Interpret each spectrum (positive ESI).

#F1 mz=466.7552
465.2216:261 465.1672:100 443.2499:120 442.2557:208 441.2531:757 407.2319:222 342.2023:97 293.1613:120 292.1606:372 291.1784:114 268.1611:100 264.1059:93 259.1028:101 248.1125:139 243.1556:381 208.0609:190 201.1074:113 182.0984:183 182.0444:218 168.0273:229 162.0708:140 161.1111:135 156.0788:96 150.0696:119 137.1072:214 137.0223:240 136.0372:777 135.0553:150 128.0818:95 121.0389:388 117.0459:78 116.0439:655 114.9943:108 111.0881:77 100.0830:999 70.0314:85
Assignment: Low-mass fragments fit 137.1072 C8H13N2+, 128.0818 C5H10N3O+. tR 1.2 min.

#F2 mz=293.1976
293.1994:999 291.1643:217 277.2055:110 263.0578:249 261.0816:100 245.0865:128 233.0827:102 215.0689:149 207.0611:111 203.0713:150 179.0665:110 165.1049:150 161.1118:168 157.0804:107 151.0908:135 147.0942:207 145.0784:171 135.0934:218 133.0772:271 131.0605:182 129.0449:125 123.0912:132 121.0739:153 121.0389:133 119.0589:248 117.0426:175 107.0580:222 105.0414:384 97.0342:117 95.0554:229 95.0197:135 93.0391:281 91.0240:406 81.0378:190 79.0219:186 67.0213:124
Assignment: Low-mass fragments fit 131.0605 C8H7N2+, 129.0449 C8H5N2+, 123.0912 C7H11N2+. tR 1.4 min.

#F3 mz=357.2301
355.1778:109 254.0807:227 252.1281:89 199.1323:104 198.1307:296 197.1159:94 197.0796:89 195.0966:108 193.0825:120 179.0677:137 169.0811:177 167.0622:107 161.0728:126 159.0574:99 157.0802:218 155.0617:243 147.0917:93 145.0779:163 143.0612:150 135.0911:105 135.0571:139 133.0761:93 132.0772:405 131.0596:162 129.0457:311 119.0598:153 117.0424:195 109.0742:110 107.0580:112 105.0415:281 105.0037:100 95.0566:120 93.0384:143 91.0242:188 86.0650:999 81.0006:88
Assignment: Low-mass fragments fit 147.0917 C9H11N2+, 135.0911 C8H11N2+, 133.0761 C8H9N2+, 119.0598 C7H7N2+. tR 0.8 min.

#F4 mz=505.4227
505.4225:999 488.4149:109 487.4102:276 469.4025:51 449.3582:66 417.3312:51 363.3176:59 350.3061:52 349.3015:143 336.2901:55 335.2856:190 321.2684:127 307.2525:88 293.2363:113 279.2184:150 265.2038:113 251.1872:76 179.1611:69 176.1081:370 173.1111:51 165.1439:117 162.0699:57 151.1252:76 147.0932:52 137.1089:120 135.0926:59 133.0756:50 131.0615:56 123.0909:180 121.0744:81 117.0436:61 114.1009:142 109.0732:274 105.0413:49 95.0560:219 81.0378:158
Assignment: Losses from the precursor: H2O to 487.4102, C4H8 to 449.3582. Low-mass fragments fit 133.0756 C8H9N2+. tR 1.4 min.

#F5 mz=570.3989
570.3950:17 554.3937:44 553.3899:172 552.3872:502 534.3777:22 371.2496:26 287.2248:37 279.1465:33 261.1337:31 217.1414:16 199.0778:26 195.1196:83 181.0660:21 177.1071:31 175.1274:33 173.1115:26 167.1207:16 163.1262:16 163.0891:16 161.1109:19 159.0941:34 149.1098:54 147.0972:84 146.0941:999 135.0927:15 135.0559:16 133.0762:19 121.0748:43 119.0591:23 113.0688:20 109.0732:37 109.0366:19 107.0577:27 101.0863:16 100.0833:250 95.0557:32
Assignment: Losses from the precursor: H2O to 552.3872. tR 1.2 min.

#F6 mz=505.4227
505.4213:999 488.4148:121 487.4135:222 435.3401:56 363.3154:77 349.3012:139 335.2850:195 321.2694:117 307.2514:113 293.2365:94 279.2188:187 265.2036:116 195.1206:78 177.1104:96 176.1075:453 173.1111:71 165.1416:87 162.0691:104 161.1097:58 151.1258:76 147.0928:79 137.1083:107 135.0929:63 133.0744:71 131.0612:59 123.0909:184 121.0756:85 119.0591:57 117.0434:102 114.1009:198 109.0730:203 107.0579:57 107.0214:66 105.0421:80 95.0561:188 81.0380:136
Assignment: Low-mass fragments fit 121.0756 C7H9N2+. tR 1.5 min.

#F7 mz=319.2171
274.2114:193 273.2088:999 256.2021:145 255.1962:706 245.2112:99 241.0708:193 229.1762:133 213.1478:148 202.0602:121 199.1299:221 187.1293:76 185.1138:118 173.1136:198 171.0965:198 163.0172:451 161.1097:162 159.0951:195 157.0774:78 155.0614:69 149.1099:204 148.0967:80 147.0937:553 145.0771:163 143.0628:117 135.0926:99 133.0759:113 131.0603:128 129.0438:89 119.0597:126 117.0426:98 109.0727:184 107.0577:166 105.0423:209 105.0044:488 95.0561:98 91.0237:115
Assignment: Low-mass fragments fit 133.0759 C8H9N2+, 131.0603 C8H7N2+. tR 1.2 min.

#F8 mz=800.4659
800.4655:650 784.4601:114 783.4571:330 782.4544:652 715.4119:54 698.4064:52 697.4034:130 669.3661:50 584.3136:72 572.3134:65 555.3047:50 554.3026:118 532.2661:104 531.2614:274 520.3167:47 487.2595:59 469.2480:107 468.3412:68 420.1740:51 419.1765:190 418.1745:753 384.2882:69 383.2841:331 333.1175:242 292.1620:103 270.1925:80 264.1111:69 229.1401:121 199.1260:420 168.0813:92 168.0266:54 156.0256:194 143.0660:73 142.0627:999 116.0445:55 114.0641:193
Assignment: Losses from the precursor: H2O to 782.4544. Low-mass fragments fit 168.0813 C12H10N+. tR 1.4 min.

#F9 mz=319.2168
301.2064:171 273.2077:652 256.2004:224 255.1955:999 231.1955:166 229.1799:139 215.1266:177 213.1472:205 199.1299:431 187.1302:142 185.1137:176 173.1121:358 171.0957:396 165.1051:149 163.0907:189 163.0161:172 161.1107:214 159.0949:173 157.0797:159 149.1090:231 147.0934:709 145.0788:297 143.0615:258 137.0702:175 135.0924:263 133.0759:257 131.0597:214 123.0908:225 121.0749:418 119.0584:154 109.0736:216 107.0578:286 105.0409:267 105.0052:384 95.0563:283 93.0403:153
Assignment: Losses from the precursor: H2O to 301.2064. Low-mass fragments fit 133.0759 C8H9N2+. tR 1.3 min.

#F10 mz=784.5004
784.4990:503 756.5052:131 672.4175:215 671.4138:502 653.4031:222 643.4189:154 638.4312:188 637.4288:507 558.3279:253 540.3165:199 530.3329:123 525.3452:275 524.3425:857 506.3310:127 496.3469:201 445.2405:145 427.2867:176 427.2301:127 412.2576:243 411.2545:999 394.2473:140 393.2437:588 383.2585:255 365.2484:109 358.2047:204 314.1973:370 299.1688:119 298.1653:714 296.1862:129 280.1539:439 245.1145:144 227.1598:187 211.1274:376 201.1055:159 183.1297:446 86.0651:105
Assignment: Losses from the precursor: CO to 756.5052. tR 0.8 min.

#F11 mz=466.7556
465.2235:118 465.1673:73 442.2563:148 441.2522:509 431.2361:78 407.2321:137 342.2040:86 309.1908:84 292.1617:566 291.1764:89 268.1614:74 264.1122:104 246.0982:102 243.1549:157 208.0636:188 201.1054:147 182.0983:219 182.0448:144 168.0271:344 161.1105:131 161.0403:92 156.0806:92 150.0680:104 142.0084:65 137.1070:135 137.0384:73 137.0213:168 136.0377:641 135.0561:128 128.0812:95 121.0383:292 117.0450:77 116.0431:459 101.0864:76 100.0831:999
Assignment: Low-mass fragments fit 156.0806 C11H10N+, 137.1070 C8H13N2+, 128.0812 C5H10N3O+. tR 1.1 min.

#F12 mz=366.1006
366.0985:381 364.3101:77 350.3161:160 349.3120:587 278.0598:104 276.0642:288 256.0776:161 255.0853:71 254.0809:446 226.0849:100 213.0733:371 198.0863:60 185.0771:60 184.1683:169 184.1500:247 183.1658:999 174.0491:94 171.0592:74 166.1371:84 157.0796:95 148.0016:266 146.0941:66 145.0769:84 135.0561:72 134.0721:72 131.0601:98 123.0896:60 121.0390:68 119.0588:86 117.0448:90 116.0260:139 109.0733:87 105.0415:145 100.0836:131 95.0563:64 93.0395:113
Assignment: Low-mass fragments fit 131.0601 C8H7N2+, 117.0448 C7H5N2+. tR 0.9 min.

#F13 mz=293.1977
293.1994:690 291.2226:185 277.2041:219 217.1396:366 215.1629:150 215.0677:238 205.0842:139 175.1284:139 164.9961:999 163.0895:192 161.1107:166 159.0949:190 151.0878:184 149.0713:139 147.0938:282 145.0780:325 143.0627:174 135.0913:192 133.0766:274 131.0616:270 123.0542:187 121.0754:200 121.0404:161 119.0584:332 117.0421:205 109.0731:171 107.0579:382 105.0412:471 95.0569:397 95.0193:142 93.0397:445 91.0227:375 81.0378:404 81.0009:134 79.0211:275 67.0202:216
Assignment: Low-mass fragments fit 135.0913 C8H11N2+, 133.0766 C8H9N2+, 121.0754 C7H9N2+. tR 1.5 min.

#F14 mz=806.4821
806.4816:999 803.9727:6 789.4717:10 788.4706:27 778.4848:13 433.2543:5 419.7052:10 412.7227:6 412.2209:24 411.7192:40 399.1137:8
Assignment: Losses from the precursor: H2O to 788.4706, CO to 778.4848. tR 0.8 min.

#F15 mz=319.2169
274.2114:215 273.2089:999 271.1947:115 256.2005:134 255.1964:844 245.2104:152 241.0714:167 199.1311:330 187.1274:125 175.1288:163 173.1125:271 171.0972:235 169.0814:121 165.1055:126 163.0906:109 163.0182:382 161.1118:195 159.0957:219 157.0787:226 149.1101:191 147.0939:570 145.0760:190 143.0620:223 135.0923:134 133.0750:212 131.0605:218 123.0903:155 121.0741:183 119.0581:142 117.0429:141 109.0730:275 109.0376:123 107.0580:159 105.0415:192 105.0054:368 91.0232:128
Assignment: Low-mass fragments fit 145.0760 C9H9N2+, 131.0605 C8H7N2+. tR 1.2 min.

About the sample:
Organism or sample type: Moorena bouillonii
Instrument: impact HD
Study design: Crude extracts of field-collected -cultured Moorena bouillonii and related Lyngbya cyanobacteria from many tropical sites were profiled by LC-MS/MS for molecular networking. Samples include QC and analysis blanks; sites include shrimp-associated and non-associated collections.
Latitude and longitude as deposited: 13.44 N, 144.64 E
Material: cyanobacterial biomass
Shrimp association: nonshrimp
Extract: dichloromethane-methanol (2:1)
Setting: Guam
Dataset: Moorena bouillonii extracts
